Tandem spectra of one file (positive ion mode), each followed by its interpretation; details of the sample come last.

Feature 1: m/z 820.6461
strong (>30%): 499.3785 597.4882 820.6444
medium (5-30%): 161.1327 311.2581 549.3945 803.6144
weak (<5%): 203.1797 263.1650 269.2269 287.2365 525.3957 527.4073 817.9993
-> Ion formula probably C52H86NO6+. Observed at 9.0 min.
Peak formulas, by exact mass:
  161.1327 C12H17+
  263.1650 C16H23O3+
  269.2269 C20H29+
  287.2365 C20H31O+
  311.2581 C19H35O3+
  499.3785 C32H51O4+
  525.3957 C34H53O4+
  549.3945 C36H53O4+
  597.4882 C39H65O4+
  820.6444 precursor

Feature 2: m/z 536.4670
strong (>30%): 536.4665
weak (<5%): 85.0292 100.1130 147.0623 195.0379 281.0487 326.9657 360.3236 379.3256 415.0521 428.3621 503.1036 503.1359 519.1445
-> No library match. No confident formula. Low-mass fragments fit 100.1130 C6H14N+, 85.0292 C4H5O2+. Observed at 4.5 min.

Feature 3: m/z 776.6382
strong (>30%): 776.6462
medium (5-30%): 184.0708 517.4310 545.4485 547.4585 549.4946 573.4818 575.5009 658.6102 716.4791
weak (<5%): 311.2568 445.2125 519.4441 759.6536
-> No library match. No confident formula. Observed at 8.8 min.

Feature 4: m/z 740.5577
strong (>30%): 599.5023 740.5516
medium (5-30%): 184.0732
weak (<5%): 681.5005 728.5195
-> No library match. Ranked ion formulas (unconfirmed): C42H79NO7P+ 0.72. The first would be C42H78NO7P as [M+H]+. Assuming C42H79NO7P+: assigned ions: 599.5023 C39H67O4+, 184.0732 C5H15NO4P+. Observed at 6.1 min.

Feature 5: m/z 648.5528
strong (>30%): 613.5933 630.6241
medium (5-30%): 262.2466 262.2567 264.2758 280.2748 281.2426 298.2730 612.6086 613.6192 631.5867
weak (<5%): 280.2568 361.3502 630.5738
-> Likely inorganic or metal-containing ion. Observed at 9.0 min.

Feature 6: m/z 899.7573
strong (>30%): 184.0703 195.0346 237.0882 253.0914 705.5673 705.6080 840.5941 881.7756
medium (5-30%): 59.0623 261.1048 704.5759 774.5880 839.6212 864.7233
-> Ion formula probably C52H104N2O7P+. Observed at 8.8 min.

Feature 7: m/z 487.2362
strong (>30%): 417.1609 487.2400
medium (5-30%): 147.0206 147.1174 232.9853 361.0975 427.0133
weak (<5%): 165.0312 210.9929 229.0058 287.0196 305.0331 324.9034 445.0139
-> C24H41O6P2+; most likely C24H40O6P2 as [M+H]+. No structure assigned. Observed at 5.2 min.
Candidates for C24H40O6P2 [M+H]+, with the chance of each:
  20% CC(C)(C)COP1OCC2(CO1)COP(Oc1ccc(C(C)(C)C)cc1C(C)(C)C)OC2 (in silico)
  80% other
Peak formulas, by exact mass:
  147.0206 C5H8O3P+
  147.1174 C11H15+
  361.0975 C15H23O6P2+
  417.1609 C19H31O6P2+ (C5H10 lost)
  487.2400 precursor

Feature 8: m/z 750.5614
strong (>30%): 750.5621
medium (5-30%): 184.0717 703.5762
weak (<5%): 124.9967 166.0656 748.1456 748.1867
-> Ion formula probably C40H81NO9P+. Observed at 5.9 min.

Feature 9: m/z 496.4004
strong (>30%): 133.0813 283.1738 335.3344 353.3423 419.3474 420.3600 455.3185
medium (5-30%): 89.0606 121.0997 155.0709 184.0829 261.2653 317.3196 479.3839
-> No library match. No confident formula. Low-mass fragments fit 155.0709 C8H11O3+, 89.0606 C4H9O2+. Observed at 5.1 min.

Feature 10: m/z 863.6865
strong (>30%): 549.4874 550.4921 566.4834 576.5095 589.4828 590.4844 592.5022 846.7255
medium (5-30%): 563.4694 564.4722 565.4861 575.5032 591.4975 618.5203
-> Ion formula probably C54H91N2O6+. This ion alone may not settle the call. Observed at 9.3 min.
Peak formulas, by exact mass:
  563.4694 C35H63O5+
  589.4828 C37H65O5+
  590.4844 C39H62N2O2+•
  591.4975 C37H67O5+
  618.5203 C39H70O5+•

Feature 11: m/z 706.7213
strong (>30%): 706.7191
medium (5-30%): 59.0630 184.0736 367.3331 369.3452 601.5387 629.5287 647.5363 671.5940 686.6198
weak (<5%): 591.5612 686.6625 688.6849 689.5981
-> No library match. No confident formula. Observed at 9.1 min.

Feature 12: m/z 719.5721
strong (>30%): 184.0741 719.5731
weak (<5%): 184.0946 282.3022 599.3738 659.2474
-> A weak lead: SM 34:1;O3, C39H79N2O7P, [M+H]+. Observed at 5.4 min.
Peak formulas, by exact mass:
  184.0741 C5H15NO4P+
  719.5731 precursor

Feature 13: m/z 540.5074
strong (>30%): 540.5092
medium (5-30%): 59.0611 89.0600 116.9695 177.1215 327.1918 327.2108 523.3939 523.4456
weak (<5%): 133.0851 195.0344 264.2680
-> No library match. No confident formula. Low-mass fragments fit 89.0600 C4H9O2+, 59.0611 C2H7N2+. Observed at 5.6 min.

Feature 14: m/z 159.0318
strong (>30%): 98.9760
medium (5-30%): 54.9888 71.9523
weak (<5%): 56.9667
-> Likely inorganic or metal-containing ion. Observed at 8.6 min.

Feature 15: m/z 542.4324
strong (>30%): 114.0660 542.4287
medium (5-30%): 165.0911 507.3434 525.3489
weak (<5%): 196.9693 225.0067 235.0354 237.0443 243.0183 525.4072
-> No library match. No confident formula. Precursor loses NH3 to 525.4072. Low-mass fragments fit 114.0660 C4H8N3O+. Observed at 5.6 min.

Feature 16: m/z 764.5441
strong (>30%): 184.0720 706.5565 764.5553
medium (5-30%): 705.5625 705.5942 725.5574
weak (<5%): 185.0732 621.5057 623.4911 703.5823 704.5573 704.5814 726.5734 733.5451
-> Ion formula probably C40H79NO10P+. Observed at 5.9 min.

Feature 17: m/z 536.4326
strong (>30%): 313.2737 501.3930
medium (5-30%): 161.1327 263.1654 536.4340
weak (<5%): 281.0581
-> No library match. Ranked ion formulas (unconfirmed): C32H58NO5+ 0.57. Assuming C32H58NO5+: fragments: 501.3930 C32H53O4+, 313.2737 C19H37O3+, 263.1654 C16H23O3+, 161.1327 C12H17+. Observed at 5.8 min.

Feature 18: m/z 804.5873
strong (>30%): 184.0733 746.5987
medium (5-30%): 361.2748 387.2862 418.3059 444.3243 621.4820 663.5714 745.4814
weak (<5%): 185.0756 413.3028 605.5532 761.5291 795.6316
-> Ion formula probably C47H83NO7P+. Observed at 7.5 min.
Peak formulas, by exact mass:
  184.0733 C5H15NO4P+
  361.2748 C23H37O3+
  444.3243 C24H47NO4P+
  663.5714 C45H75O3+
  746.5987 C46H83O5P+•

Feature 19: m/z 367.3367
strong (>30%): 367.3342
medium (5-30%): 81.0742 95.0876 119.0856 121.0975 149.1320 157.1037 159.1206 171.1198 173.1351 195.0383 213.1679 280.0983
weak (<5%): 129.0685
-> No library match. No confident formula. Low-mass fragments fit 149.1320 C11H17+, 121.0975 C4H13N2O2+, 119.0856 C9H11+. Observed at 5.8 min.

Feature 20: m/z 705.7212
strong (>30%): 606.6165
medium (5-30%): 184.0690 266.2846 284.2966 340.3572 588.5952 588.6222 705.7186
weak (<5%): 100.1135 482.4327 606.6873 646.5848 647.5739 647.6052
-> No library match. Ranked ion formulas (unconfirmed): C46H93N2O2+ 0.21. Observed at 8.7 min.

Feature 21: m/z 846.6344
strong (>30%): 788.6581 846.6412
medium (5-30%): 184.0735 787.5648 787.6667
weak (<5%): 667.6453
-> Ion formula probably C48H90NNaO7P+. This ion alone may not settle the call. Much of the strong signal is not assigned to this ion. Observed at 7.7 min.

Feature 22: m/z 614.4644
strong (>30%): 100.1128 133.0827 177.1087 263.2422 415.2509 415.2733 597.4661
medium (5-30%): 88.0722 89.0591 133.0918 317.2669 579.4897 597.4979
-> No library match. No confident formula. Low-mass fragments fit 100.1128 C6H14N+, 89.0591 C4H9O2+. Observed at 4.1 min.

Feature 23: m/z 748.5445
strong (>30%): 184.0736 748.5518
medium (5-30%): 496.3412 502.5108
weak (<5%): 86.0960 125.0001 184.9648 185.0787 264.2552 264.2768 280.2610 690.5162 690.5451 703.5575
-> A weak lead: PS O-34:1, C40H78NO9P, [M+H]+. Observed at 5.9 min.
Peak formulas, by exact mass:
  86.0960 C5H12N+
  125.0001 C2H6O4P+
  184.0736 C5H15NO4P+
  496.3412 C24H51NO7P+
  690.5451 C38H77NO7P+ (C2H2O2 lost)
  748.5518 precursor

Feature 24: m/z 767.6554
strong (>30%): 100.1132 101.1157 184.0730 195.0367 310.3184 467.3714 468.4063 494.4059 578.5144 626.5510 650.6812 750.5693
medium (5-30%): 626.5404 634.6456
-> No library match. No confident formula. Low-mass fragments fit 100.1132 C6H14N+. Observed at 8.9 min.

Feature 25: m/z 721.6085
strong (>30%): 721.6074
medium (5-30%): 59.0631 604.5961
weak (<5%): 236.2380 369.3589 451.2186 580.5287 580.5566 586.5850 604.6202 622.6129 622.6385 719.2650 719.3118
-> Ion formula probably C43H81N2O6+. This ion alone may not settle the call. Observed at 8.6 min.

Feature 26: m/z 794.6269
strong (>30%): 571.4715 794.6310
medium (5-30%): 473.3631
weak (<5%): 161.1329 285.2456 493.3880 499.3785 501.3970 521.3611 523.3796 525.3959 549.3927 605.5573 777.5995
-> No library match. No confident formula. Precursor loses NH3 to 777.5995. Low-mass fragments fit 161.1329 C12H17+. Observed at 8.9 min.

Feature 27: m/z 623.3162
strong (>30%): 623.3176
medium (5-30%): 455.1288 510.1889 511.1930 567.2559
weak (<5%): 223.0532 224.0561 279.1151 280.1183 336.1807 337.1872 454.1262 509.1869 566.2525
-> Ion formula probably C33H51O7P2+. What was isolated is the M+2 isotope of that ion. Observed at 4.8 min.

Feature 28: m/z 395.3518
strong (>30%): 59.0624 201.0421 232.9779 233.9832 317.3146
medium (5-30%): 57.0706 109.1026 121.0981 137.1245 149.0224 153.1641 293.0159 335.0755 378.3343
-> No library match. No confident formula. Low-mass fragments fit 153.1641 C11H21+, 57.0706 C4H9+. Observed at 4.1 min.

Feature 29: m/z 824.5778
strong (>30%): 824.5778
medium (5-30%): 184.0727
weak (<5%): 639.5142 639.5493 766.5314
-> C46H83NO9P+; most likely C46H82NO9P as [M+H]+. No structure assigned. Observed at 5.8 min.
Peak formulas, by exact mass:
  184.0727 C5H15NO4P+
  639.5493 C39H76O4P+
  824.5778 precursor

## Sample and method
Source: Homo sapiens
This injection: treatment: electroconvulsive therapy; method: QTOF positive mode; clinical group: treatment-resistant depression; time: about 3 weeks, before tenth ECT; material: blood plasma
Title: Metabolomics Workbench ST000775 - GNPS - Michigan Biomarkers for Refractory Depression (Bluebird) metabolomics pilot study
Keywords: Metabolomics Workbench, ST000775, MS analysis
Accession: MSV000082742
